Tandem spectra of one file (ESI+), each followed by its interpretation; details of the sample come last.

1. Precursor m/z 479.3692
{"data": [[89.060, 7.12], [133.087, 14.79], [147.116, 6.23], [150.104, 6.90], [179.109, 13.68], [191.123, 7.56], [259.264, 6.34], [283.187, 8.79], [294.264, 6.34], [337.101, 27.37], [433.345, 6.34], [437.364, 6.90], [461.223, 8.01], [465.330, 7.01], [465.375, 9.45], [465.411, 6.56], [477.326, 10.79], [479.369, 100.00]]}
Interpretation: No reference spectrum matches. No formula scored well. By mass alone: 133.087 C6H13O3+, 89.060 C4H9O2+. Often a marker: 133.087 (polyethylene glycol unit), 89.060 (polyethylene glycol unit); isomers are possible. RT = 546 s

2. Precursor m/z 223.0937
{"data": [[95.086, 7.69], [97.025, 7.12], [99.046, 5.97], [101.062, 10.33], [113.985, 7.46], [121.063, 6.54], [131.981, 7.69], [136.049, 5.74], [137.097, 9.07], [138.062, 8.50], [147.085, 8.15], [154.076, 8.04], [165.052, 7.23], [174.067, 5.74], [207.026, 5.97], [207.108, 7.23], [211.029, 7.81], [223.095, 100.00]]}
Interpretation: Ion formula probably C10H16NaO4+. A better scan would help confirm this. RT = 116 s

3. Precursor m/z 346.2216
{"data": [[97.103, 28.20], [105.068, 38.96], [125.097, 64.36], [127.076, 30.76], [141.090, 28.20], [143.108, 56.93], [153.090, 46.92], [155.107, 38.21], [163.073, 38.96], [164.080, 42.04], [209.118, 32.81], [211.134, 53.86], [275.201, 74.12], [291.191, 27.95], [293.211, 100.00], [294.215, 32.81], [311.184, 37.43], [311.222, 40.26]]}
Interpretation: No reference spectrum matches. No formula scored well. Neutral losses: H2O + NH3 to 311.184. By mass alone: 143.108 C8H15O2+, 127.076 C7H11O2+. RT = 209 s

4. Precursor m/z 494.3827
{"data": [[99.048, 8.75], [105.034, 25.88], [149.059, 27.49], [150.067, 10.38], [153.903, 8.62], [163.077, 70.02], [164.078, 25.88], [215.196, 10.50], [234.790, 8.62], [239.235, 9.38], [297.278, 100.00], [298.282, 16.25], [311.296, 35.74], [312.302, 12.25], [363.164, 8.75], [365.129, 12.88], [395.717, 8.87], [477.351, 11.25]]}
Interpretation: Ion formula probably C29H52NO5+. A better scan would help confirm this. RT = 555 s.
Peak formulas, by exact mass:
  311.296 C20H39O2+
  297.278 C19H37O2+
  150.067 C9H10O2+•
  149.059 C9H9O2+
  105.034 C7H5O+

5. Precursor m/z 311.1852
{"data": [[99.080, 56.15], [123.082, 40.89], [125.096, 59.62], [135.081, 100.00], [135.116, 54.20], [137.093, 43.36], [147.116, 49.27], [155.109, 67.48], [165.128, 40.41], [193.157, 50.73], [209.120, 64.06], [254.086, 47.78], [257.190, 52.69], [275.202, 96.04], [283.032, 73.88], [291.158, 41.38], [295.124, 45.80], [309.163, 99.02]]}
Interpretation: Ion formula probably C17H27O5+. Much of the strong signal is not assigned to this ion. RT = 197 s

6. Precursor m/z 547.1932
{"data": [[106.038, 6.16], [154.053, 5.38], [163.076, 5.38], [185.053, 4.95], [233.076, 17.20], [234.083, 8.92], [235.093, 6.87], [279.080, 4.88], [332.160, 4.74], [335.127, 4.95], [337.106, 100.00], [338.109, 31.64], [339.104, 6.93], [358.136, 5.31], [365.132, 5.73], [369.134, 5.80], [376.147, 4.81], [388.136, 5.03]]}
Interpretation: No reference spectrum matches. Ranked ion formulas (unconfirmed): C26H31N2O11+ (93% of fragment height). RT = 126 s

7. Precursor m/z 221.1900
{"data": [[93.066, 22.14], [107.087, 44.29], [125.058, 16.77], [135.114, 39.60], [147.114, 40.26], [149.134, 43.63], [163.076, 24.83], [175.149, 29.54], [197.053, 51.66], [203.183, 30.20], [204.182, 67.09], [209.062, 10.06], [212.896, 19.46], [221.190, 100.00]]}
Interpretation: Likely formula C15H24O ([M+H]+, ion C15H25O+). Much of the strong signal is not assigned to this ion. RT = 342 s

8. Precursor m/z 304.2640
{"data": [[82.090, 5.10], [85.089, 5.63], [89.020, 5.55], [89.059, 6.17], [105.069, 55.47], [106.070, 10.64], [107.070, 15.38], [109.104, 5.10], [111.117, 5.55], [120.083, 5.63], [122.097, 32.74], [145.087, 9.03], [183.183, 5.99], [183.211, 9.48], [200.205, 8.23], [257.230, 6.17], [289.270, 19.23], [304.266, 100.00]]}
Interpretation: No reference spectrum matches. No formula scored well. By mass alone: 122.097 C8H12N+, 111.117 C8H15+, 105.069 C8H9+, 89.059 C4H9O2+. RT = 420 s

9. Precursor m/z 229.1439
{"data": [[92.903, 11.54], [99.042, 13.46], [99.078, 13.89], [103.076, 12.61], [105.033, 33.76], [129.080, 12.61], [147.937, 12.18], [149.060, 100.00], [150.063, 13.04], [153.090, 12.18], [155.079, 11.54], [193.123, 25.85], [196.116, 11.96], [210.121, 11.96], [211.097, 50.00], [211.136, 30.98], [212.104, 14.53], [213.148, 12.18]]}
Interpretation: Likely formula C12H20O4 ([M+H]+, ion C12H21O4+). RT = 269 s

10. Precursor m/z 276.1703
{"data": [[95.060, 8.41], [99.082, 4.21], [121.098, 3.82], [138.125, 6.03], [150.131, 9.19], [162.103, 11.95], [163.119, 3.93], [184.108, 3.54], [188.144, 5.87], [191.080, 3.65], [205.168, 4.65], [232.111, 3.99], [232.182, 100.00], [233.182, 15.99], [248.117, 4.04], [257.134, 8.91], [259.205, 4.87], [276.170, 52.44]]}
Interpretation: Ion formula probably C15H22N3O2+. A better scan would help confirm this. RT = 198 s.
Peak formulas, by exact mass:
  276.170 precursor
  232.182 C14H22N3+
  188.144 C13H18N+
  162.103 C9H12N3+
  95.060 C5H7N2+

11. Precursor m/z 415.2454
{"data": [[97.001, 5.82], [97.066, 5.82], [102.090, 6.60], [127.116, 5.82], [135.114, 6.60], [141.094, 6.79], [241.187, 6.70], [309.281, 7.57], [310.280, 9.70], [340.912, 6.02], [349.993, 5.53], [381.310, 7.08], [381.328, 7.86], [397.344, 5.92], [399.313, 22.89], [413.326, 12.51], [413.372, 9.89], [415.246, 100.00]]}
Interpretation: Ion formula probably C23H36NaO5+. Another ion of the same compound would help confirm this. RT = 472 s

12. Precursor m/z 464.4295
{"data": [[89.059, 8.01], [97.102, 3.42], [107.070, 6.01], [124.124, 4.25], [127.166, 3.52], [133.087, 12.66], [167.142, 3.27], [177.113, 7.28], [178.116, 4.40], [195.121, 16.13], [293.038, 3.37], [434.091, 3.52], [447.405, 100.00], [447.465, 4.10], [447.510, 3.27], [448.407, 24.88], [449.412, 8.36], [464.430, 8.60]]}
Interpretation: Tentatively 2-[2-[2-(2-octadecoxyethoxy)ethoxy]ethoxy]ethanol, CCCCCCCCCCCCCCCCCCOCCOCCOCCOCCO or a related isomer (C26H54O5, [M+NH4]+). Class: Organooxygen compounds. RT = 522 s.
Structure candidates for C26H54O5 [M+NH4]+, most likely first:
  53% 2-[2-[2-(2-octadecoxyethoxy)ethoxy]ethoxy]ethanol, CCCCCCCCCCCCCCCCCCOCCOCCOCCOCCO
  47% other
Peak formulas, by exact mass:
  464.430 precursor
  447.405 C26H55O5+
  107.070 C4H11O3+

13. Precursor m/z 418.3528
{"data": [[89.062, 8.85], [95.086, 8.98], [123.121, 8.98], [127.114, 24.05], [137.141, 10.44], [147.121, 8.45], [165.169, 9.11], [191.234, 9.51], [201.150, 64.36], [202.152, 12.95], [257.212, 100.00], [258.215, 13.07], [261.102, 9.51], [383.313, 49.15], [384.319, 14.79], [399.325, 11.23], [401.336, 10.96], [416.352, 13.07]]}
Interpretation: Ion formula probably C23H48NO5+. Class: Glycerolipids. RT = 492 s.
Peak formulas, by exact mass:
  257.212 C15H29O3+
  201.150 C14H19N+•
  95.086 C7H11+

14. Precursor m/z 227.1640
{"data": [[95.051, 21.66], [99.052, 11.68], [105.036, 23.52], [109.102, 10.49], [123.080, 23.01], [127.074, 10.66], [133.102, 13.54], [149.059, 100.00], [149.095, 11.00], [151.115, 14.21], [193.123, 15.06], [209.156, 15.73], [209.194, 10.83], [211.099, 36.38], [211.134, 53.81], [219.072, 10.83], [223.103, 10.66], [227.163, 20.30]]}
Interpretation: Ion formula probably C13H23O3+. Much of the strong signal is not assigned to this ion. RT = 271 s

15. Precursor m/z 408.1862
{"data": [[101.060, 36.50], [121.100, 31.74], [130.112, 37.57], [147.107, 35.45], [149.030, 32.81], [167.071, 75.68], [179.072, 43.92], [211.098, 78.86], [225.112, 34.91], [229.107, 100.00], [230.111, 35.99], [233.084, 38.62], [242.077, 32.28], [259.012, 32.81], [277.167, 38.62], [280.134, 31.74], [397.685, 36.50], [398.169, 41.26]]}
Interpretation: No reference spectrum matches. No formula scored well. By mass alone: 101.060 C5H9O2+. RT = 110 s

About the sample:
Sample origin: Homo sapiens
Acquired on: maXis
Preparation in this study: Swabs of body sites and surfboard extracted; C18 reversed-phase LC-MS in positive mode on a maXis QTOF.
Material: skin swab: Naval
Method: C18 reversed phase, positive mode, maXis
Data set: Surferbiome Ireland
Accession: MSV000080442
